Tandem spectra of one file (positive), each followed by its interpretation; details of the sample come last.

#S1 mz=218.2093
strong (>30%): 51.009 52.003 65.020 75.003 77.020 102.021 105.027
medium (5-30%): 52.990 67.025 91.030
Best ion formula, uncertain: C12H28NO2+. This scan alone may not settle the call. Much of the strong signal is not assigned to this ion. Observed at 1.4 min.

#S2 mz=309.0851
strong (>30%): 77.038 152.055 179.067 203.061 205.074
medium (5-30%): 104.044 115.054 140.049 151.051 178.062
Ion C17H13N2O4+, likely [M+H]+ of C17H12N2O4; structure open. This scan alone may not settle the call. Observed at 1.6 min.
Assigned peaks: 205.074 C14H9N2+ | 140.049 C10H6N+ | 115.054 C9H7+ | 77.038 C6H5+
Ranked candidates for C17H12N2O4 [M+H]+: Flazin, O=C(O)c1cc2c([nH]c3ccccc32)c(-c2ccc(CO)o2)n1 (0.32) | O=C(O)C(=Cc1c[nH]c2ncccc12)c1ccc2c(c1)OCO2 (0.03) | other (0.65)

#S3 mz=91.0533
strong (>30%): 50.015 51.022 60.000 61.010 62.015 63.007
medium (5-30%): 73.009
Best ion formula, uncertain: C7H7+. Observed at 1.7 min.
Assigned peaks: 51.022 C4H3+ (loss of C3H4)

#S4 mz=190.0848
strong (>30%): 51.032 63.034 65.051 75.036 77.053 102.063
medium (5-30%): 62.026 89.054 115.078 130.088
Best ion formula, uncertain: C11H12NO2+. This scan alone may not settle the call. Much of the strong signal is not assigned to this ion. Observed at 1.4 min.

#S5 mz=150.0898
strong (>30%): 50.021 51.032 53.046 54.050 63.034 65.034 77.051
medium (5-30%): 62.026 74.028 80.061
Best ion formula, uncertain: C9H12NO+. This scan alone may not settle the call. Much of the strong signal is not assigned to this ion. Observed at 1.3 min.

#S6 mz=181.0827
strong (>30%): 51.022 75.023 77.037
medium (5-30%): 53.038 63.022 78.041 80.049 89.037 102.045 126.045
No annotation. Observed at 1.1 min.

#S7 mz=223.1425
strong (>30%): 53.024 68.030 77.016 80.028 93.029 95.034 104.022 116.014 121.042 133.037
Best ion formula, uncertain: C12H19N2O2+. This scan alone may not settle the call. Much of the strong signal is not assigned to this ion. Observed at 1.7 min.

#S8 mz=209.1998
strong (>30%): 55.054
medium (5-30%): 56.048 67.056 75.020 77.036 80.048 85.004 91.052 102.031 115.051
The ion is C13H25N2+. This scan alone may not settle the call. Much of the strong signal is not assigned to this ion. Observed at 1.6 min.

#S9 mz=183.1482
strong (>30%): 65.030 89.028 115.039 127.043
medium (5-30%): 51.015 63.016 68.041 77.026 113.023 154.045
Best ion formula, uncertain: C10H19N2O+. This scan alone may not settle the call. Much of the strong signal is not assigned to this ion. Observed at 1.2 min.

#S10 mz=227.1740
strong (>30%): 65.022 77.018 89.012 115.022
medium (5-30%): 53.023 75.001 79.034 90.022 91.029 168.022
Best ion formula, uncertain: C12H23N2O2+. This scan alone may not settle the call. Much of the strong signal is not assigned to this ion. Observed at 1.5 min.

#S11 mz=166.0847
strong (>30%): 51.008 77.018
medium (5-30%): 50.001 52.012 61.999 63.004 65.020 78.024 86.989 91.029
Best ion formula, uncertain: C9H12NO2+. This scan alone may not settle the call. Much of the strong signal is not assigned to this ion. Observed at 1.7 min.

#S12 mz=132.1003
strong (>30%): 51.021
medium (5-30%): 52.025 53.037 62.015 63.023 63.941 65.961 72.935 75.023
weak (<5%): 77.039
The ion is C6H14NO2+. This scan alone may not settle the call. Much of the strong signal is not assigned to this ion. Observed at 1.7 min.

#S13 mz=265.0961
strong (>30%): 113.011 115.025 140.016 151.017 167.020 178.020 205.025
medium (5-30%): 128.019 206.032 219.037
The ion is C16H13N2O2+. This scan alone may not settle the call. Much of the strong signal is not assigned to this ion. Observed at 1.3 min.

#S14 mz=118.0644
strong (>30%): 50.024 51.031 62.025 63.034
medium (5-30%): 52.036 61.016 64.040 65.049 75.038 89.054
The ion is C8H8N+. This scan alone may not settle the call. Much of the strong signal is not assigned to this ion. Observed at 1.5 min.

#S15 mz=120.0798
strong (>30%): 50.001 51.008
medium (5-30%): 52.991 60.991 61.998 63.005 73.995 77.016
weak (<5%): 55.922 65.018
Best ion formula, uncertain: C8H10N+. This scan alone may not settle the call. Much of the strong signal is not assigned to this ion. Observed at 1.5 min.

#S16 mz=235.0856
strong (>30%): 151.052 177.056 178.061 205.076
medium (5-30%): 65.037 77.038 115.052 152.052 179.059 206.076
Ion C15H11N2O+, likely [M+H]+ of C15H10N2O; structure open. This scan alone may not settle the call. Observed at 1.5 min.
Assigned peaks: 205.076 C14H9N2+ (loss of CH2O) | 179.059 C12H7N2+ (loss of C3H4O) | 151.052 C12H7+ (loss of C3H4N2O) | 115.052 C9H7+ | 77.038 C6H5+ | 65.037 C5H5+

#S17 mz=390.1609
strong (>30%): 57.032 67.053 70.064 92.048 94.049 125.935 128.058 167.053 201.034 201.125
Best ion formula, uncertain: C17H25N3NaO6+. This ion alone may not settle the call. Observed at 1.1 min.
Assigned peaks: 94.049 C2H8NO3+ | 70.064 C4H8N+

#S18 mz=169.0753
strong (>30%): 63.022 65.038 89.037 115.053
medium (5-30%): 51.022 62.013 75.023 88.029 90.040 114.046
Tentatively Norharman, c1ccc2c(c1)[nH]c1cnccc12 (C11H8N2, [M+H]+). Observed at 1.1 min.
Assigned peaks: 115.053 C9H7+ (loss of C2H2N2) | 89.037 C7H5+ (loss of C4H4N2) | 65.038 C5H5+ | 63.022 C5H3+ | 51.022 C4H3+
Ranked candidates for C11H8N2 [M+H]+: Norharman, c1ccc2c(c1)[nH]c1cnccc12 (0.53) | C1=Cc2c[nH]c3cccc(c23)C=N1 (0.04) | other (0.43)

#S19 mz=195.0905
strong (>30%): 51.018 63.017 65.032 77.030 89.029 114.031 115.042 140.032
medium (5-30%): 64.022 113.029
The ion is C13H11N2+. This scan alone may not settle the call. Much of the strong signal is not assigned to this ion. Observed at 1.2 min.

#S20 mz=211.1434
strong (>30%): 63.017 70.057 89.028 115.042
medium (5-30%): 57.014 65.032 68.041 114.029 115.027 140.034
Best ion formula, uncertain: C11H19N2O2+. This scan alone may not settle the call. Much of the strong signal is not assigned to this ion. Observed at 1.2 min.

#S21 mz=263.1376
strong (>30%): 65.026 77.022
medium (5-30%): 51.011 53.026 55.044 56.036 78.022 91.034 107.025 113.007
Ion C14H19N2O3+, likely [M+H]+ of C14H18N2O3; structure open. This scan alone may not settle the call. Observed at 1.1 min.
Assigned peaks: 107.025 C5H3N2O+ | 77.022 C2H5O3+

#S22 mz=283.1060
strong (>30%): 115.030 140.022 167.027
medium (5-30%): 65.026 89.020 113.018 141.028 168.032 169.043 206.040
Ion C16H15N2O3+, likely [M+H]+ of C16H14N2O3; structure open. Class: Harmala alkaloids. This scan alone may not settle the call. Observed at 1.0 min.
Assigned peaks: 141.028 C5H5N2O3+

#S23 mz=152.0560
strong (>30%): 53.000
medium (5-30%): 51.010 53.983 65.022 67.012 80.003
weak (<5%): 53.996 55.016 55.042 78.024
The ion is C5H6N5O+. This scan alone may not settle the call. Much of the strong signal is not assigned to this ion. Observed at 1.3 min.

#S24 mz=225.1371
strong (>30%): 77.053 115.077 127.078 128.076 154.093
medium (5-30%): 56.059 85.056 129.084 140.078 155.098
The ion is C15H17N2+. This scan alone may not settle the call. Much of the strong signal is not assigned to this ion. Observed at 1.5 min.

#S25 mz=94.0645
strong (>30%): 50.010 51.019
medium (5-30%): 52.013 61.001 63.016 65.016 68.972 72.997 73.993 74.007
The ion is C6H8N+. This scan alone may not settle the call. Much of the strong signal is not assigned to this ion. Observed at 1.1 min.

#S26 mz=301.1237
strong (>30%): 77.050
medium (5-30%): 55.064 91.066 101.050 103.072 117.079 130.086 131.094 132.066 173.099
Unknown. Observed at 1.3 min.

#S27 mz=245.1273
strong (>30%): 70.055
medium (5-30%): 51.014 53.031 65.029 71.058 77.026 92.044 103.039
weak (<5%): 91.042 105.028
Best ion formula, uncertain: C14H17N2O2+. This scan alone may not settle the call. Much of the strong signal is not assigned to this ion. Observed at 1.3 min.

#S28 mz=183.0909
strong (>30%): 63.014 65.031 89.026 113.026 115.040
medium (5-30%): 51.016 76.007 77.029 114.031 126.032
Best ion formula, uncertain: C12H11N2+. This scan alone may not settle the call. Much of the strong signal is not assigned to this ion. Observed at 1.2 min.

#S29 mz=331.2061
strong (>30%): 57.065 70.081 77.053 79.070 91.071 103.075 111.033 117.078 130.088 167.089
No confident match or formula. Observed at 1.4 min.

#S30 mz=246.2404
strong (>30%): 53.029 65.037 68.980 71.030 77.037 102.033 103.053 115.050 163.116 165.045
Best ion formula, uncertain: C14H32NO2+. This scan alone may not settle the call. Much of the strong signal is not assigned to this ion. Observed at 1.7 min.

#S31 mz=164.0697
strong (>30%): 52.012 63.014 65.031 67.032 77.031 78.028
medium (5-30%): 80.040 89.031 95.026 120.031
Best ion formula, uncertain: C9H10NO2+. This scan alone may not settle the call. Much of the strong signal is not assigned to this ion. Observed at 1.2 min.

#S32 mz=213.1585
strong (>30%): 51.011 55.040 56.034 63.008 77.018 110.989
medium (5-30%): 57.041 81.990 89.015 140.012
Best ion formula, uncertain: C11H21N2O2+. This scan alone may not settle the call. Much of the strong signal is not assigned to this ion. Observed at 1.3 min.

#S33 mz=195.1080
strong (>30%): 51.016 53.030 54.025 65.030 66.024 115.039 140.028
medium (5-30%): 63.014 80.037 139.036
Unassigned. Observed at 1.2 min.

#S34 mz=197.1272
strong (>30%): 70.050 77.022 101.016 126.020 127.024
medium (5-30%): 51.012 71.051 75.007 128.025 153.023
Best ion formula, uncertain: C10H17N2O2+. This scan alone may not settle the call. Much of the strong signal is not assigned to this ion. Observed at 1.1 min.

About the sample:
Organism or sample type: Antarctic bacteria
Instrument: Agilent QTOF
Medium: M2
Treatment: lipopolysaccharide (LPS)
Project: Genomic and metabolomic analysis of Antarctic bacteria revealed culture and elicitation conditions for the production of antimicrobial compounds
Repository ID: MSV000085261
